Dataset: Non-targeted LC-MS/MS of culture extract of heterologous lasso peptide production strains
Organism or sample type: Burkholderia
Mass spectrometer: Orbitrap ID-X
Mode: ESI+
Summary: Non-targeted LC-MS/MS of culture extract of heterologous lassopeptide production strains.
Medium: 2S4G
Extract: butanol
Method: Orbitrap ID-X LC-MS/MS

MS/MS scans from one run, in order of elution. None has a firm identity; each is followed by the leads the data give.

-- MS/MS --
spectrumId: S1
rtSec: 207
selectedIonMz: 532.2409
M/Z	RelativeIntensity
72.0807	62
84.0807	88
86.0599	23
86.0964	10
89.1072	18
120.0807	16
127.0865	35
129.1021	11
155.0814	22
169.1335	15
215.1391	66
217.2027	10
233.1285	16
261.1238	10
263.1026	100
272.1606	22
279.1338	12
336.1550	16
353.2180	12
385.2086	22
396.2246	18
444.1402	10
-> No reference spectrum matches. Tentative formulas, best first: C25H34N5O8+ (score 0.12, explains 100%). Small ions: 169.1335 C9H17N2O+, 155.0814 C7H11N2O2+, 129.1021 C6H13N2O+, 127.0865 C6H11N2O+, 120.0807 C8H10N+, 89.1072 C4H13N2+, 86.0964 C5H12N+, 86.0599 C4H8NO+, 84.0807 C5H10N+, 72.0807 C4H10N+.

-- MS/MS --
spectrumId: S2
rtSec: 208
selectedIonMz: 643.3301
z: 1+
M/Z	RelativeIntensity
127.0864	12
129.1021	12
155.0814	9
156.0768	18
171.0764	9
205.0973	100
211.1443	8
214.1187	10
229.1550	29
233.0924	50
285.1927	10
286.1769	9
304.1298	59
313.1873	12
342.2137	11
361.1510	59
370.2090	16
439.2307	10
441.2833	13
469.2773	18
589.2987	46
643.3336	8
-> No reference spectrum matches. No confident formula. Neutral losses: 3 H2O to 589.2987. Small ions: 171.0764 C7H11N2O3+, 156.0768 C6H10N3O2+, 155.0814 C7H11N2O2+, 129.1021 C6H13N2O+, 127.0864 C6H11N2O+.

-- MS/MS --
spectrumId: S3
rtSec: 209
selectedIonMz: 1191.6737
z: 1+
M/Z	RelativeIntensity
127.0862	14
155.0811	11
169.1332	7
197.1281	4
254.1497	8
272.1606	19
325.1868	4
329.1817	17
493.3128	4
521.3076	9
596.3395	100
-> Ion formula probably C54H91N14O16+. Another ion of the same compound would help confirm this. Much of the strong signal is not assigned to this ion.
